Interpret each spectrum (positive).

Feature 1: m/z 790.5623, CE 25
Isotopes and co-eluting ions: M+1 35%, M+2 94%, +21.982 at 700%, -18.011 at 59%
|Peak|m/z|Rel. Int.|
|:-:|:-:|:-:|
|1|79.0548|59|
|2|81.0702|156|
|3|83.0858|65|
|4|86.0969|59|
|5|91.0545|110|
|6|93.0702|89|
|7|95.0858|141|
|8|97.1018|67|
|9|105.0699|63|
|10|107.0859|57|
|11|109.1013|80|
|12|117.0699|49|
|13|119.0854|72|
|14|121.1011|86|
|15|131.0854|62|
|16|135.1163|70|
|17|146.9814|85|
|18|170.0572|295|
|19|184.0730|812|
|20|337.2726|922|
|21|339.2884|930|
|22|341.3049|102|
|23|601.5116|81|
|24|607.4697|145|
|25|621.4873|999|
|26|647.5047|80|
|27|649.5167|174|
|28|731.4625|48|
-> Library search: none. No confident formula. By mass alone: 131.0854 C10H11+, 121.1011 C9H13+, 119.0854 C9H11+, 109.1013 C8H13+, 107.0859 C8H11+, 105.0699 C8H9+, 97.1018 C7H13+, 95.0858 C7H11+, 93.0702 C7H9+, 91.0545 C7H7+, 86.0969 C5H12N+, 83.0858 C6H11+, 81.0702 C6H9+, 79.0548 C6H7+. It comes off at 7.5 min.

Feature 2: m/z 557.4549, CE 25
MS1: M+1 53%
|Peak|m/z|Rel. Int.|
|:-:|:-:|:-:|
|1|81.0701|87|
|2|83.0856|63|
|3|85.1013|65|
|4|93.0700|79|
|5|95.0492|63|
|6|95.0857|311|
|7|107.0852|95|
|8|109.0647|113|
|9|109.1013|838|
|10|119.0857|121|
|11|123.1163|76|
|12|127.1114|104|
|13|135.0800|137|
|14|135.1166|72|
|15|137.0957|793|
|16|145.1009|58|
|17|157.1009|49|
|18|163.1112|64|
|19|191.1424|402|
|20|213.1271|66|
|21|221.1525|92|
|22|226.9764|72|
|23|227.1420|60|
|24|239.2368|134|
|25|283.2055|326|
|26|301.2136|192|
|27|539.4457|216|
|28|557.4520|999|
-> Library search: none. No confident formula. Mass differences fit H2O to 539.4457. By mass alone: 157.1009 C12H13+, 145.1009 C11H13+, 135.1166 C10H15+, 119.0857 C9H11+, 109.1013 C8H13+, 107.0852 C8H11+, 95.0857 C7H11+, 95.0492 C6H7O+, 93.0700 C7H9+, 85.1013 C6H13+, 83.0856 C6H11+, 81.0701 C6H9+. It comes off at 7.5 min.

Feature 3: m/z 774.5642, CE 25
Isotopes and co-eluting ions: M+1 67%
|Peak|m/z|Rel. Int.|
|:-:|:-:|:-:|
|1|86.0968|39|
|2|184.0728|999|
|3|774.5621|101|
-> Probably PC 34:2;O, C42H80NO9P, as [M+H]+. It comes off at 7.5 min.
Annotated peaks: m/z 774.5621 C42H81NO9P+ (precursor) | m/z 184.0728 C5H15NO4P+

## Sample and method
Instrument: Thermo Q Exactive Plus Orbitrap
Run type: pooled QC
Method: positive mode, reversed phase C18
Sample: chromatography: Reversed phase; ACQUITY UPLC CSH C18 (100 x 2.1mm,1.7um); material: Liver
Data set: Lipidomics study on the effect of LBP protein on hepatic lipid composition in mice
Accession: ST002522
